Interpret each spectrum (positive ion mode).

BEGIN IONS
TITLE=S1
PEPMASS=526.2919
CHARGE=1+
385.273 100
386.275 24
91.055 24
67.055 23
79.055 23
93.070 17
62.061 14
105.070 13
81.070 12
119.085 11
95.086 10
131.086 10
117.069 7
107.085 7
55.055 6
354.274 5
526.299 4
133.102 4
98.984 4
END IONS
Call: The ion is C27H45NO7P+. RT = 378 s CE 40.
Fragment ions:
- 55.055: C4H7+
- 62.061: C2H8NO+
- 67.055: C5H7+
- 79.055: C6H7+
- 81.070: C6H9+
- 91.055: C7H7+
- 93.070: C7H9+
- 95.086: C7H11+
- 98.984: H4O4P+
- 105.070: C8H9+
- 107.085: C8H11+
- 117.069: C9H9+
- 119.085: C9H11+
- 131.086: C10H11+
- 133.102: C10H13+
- 526.299: C27H45NO7P+ (precursor)

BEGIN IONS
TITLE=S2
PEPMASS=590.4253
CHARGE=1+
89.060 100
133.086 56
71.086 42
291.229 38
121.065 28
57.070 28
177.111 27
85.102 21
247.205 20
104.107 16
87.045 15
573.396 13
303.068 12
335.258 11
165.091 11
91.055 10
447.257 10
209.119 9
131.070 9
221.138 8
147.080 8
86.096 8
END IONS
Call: Tentatively CCCCCCCCCc1ccc(OCCOCCOCCOCCOCCOCCOCCOCCO)cc1 or a related isomer (C31H56O9, [M+NH4]+). RT = 379 s CE 40.
Ranked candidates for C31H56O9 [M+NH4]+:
- CCCCCCCCCc1ccc(OCCOCCOCCOCCOCCOCCOCCOCCO)cc1: 42%
- CCCCCCC(C)(C)c1ccc(OCCOCCOCCOCCOCCOCCOCCOCCO)cc1: 7%
- CCC(C)CCC(CC)c1ccc(OCCOCCOCCOCCOCCOCCOCCOCCO)cc1: 3%
- none of these: 48%
Fragment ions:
- 57.070: C4H9+
- 71.086: C5H11+
- 85.102: C6H13+
- 87.045: C4H7O2+
- 91.055: C7H7+
- 121.065: C8H9O+
- 131.070: C6H11O3+
- 147.080: C10H11O+
- 165.091: C10H13O2+
- 247.205: C17H27O+

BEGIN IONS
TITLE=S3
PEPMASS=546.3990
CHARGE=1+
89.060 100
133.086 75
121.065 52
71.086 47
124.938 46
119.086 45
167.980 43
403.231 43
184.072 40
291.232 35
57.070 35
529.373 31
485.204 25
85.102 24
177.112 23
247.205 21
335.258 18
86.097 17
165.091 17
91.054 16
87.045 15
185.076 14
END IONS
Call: Losses from the precursor: NH3 to 529.373. Formula candidates: C29H56NO8+, score 0.82. Assuming C29H56NO8+: fragments: 529.373 C29H53O8+, 291.232 C19H31O2+, 247.205 C17H27O+, 165.091 C10H13O2+, 121.065 C8H9O+, 119.086 C9H11+, 91.054 C7H7+, 87.045 C4H7O2+, 85.102 C6H13+, 71.086 C5H11+, 57.070 C4H9+. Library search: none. RT = 379 s CE 40.

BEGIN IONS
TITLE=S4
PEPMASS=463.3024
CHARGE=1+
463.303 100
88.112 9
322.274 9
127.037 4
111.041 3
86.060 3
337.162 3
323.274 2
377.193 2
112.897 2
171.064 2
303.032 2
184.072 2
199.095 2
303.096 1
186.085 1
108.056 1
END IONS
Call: Small ions: 108.056 C5H6N3+, 88.112 C5H14N+, 86.060 C4H8NO+. No formula scored well. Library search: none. RT = 381 s CE 40.

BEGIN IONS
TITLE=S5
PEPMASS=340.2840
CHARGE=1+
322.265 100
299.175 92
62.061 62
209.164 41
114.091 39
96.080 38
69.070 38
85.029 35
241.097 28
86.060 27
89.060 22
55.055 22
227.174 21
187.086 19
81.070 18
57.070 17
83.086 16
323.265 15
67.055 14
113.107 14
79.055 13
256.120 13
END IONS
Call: Small ions: 114.091 C6H12NO+, 113.107 C6H13N2+, 89.060 C4H9O2+, 86.060 C4H8NO+, 85.029 C4H5O2+, 83.086 C6H11+, 81.070 C6H9+, 79.055 C6H7+, 69.070 C5H9+, 67.055 C5H7+, 62.061 C2H8NO+, 57.070 C4H9+. No formula scored well. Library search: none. RT = 384 s CE 40.

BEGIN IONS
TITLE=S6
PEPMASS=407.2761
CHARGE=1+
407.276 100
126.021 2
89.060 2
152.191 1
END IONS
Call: Ion formula probably C22H40NaO5+. This ion alone may not settle the call. RT = 386 s CE 40.

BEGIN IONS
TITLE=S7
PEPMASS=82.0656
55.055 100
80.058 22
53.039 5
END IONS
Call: Ion formula probably C5H8N+. RT = 387 s CE 40.
Fragment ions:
- 53.039: C4H5+
- 55.055: C4H7+

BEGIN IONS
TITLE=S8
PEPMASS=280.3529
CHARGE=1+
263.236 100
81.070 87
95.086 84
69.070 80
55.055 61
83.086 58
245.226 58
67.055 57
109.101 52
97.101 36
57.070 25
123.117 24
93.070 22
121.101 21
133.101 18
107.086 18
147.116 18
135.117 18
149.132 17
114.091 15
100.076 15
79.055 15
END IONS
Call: Small ions: 79.055 C6H7+, 69.070 C5H9+, 67.055 C5H7+, 57.070 C4H9+, 55.055 C4H7+. No formula scored well. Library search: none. The spectrum may be mixed. RT = 387 s CE 40.

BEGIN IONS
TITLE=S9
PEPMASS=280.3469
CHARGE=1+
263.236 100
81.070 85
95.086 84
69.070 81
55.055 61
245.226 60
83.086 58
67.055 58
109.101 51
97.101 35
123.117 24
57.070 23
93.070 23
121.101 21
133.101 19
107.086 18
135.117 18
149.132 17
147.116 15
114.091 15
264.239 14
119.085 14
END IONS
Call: Small ions: 69.070 C5H9+, 67.055 C5H7+, 57.070 C4H9+, 55.055 C4H7+. No formula scored well. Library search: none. The spectrum may be mixed. RT = 389 s CE 40.

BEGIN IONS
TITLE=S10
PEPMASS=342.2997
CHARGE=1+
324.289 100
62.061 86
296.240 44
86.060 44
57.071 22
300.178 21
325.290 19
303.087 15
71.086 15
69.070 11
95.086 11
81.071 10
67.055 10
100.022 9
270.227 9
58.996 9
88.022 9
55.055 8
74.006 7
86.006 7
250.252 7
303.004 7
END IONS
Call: The ion is C20H40NO3+. RT = 391 s CE 40.
Fragment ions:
- 55.055: C4H7+
- 57.071: C4H9+
- 62.061: C2H8NO+
- 67.055: C5H7+
- 69.070: C5H9+
- 71.086: C5H11+
- 81.071: C6H9+
- 86.060: C4H8NO+
- 95.086: C7H11+
- 250.252: C17H32N+

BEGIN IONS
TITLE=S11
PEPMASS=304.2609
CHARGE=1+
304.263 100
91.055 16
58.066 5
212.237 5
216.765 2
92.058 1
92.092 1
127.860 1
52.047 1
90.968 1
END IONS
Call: Ion formula probably C18H35NNaO+. This ion alone may not settle the call. RT = 394 s CE 40.
Fragment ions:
- 58.066: C3H8N+
- 91.055: C7H7+
- 212.237: C14H30N+
- 304.263: C18H35NNaO+ (precursor)

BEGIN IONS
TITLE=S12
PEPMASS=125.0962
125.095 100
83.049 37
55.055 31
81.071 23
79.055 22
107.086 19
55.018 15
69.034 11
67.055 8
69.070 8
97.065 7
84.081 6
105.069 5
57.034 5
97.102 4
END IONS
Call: Losses from the precursor: H2O to 107.086, C3H6 to 83.049, C2H6O to 79.055, C4H8 to 69.034. Small ions: 107.086 C8H11+, 97.065 C6H9O+, 84.081 C5H10N+, 83.049 C5H7O+, 79.055 C6H7+, 69.070 C5H9+, 67.055 C5H7+, 57.034 C3H5O+, 55.055 C4H7+. No formula scored well. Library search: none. RT = 394 s CE 40.

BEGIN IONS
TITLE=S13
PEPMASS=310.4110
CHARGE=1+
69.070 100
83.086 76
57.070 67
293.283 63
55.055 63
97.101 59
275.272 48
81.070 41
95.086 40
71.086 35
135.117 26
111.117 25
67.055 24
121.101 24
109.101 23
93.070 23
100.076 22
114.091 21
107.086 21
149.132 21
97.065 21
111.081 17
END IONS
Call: Small ions: 109.101 C8H13+, 107.086 C8H11+, 100.076 C5H10NO+, 97.101 C7H13+, 97.065 C6H9O+, 95.086 C7H11+, 93.070 C7H9+, 83.086 C6H11+, 81.070 C6H9+, 71.086 C5H11+, 69.070 C5H9+, 67.055 C5H7+, 57.070 C4H9+, 55.055 C4H7+. No formula scored well. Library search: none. The spectrum may be mixed. RT = 402 s CE 40.

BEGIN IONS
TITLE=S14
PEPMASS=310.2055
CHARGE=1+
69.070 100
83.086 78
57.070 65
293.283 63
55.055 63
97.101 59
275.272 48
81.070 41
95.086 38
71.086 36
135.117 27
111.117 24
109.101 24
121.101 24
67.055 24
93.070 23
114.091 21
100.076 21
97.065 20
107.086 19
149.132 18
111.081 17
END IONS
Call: Small ions: 149.132 C11H17+, 135.117 C10H15+, 121.101 C9H13+, 111.117 C8H15+, 109.101 C8H13+, 107.086 C8H11+, 100.076 C5H10NO+, 97.101 C7H13+, 97.065 C6H9O+, 95.086 C7H11+, 93.070 C7H9+, 83.086 C6H11+, 81.070 C6H9+, 71.086 C5H11+, 69.070 C5H9+, 67.055 C5H7+, 57.070 C4H9+, 55.055 C4H7+. No formula scored well. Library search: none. The spectrum may be mixed. RT = 402 s CE 40.

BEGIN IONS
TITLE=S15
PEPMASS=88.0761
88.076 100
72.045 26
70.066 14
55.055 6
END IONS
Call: C4H10NO+; most likely C4H9NO as [M+H]+. No structure assigned. The spectrum may be mixed. RT = 430 s CE 40.
Ranked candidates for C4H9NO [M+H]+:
- Dimethylacetamide, CC(=O)N(C)C: 34%
- Butyramide, CCCC(N)=O: 14%
- Isobutyramide, CC(C)C(N)=O: 11%
- 3-aminobut-3-en-1-ol, C=C(N)CCO: 4%
- 3-iminobutan-1-ol, CC(=N)CCO: 4%
- none of these: 33%
Fragment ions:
- 70.066: C4H8N+
- 72.045: C3H6NO+
- 88.076: C4H10NO+ (precursor)

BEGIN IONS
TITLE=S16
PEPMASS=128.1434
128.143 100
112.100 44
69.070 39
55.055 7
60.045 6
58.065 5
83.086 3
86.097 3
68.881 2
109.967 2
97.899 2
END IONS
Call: C8H18N+; most likely C8H17N as [M+H]+. No structure assigned. RT = 447 s CE 40.
Fragment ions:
- 55.055: C4H7+
- 58.065: C3H8N+
- 69.070: C5H9+
- 83.086: C6H11+
- 86.097: C5H12N+
- 128.143: C8H18N+ (precursor)

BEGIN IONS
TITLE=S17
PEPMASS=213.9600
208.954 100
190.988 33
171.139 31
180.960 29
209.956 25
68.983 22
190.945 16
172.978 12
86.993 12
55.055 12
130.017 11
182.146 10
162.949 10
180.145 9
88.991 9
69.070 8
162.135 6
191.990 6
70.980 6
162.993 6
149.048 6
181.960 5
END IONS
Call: No formula scored well. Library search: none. The spectrum may be mixed. RT = 457 s CE 40.

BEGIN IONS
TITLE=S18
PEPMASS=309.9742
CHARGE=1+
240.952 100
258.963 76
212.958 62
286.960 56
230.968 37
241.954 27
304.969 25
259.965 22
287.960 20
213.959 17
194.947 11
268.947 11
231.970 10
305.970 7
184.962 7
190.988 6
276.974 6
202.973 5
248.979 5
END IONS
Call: Reads as inorganic or metal-containing ion. RT = 459 s CE 40.

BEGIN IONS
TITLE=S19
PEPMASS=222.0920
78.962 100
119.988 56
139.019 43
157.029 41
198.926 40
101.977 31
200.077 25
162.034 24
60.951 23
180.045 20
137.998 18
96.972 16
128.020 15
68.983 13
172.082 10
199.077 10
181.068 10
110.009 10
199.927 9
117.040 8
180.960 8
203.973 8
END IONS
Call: Losses from the precursor: C3H6 to 180.045. No formula scored well. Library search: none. RT = 460 s CE 40.

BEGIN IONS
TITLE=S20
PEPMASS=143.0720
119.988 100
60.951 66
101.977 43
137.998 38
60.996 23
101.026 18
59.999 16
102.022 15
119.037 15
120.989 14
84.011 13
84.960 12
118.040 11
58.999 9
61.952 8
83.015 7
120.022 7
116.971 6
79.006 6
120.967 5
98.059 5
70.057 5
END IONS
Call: No formula scored well. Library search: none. The spectrum may be mixed. RT = 474 s CE 40.

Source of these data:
Sample origin: Homo sapiens
MS platform: Thermo Q Exactive HF-X Orbitrap
Run details: material: gastric cancer cells; method: positive ion mode; strain: SNU-668 Erastin-resistant; genotype: ESRP1 knockdown (shRNA); treatment: Knockout; sample source: siESRP1_6
Dataset: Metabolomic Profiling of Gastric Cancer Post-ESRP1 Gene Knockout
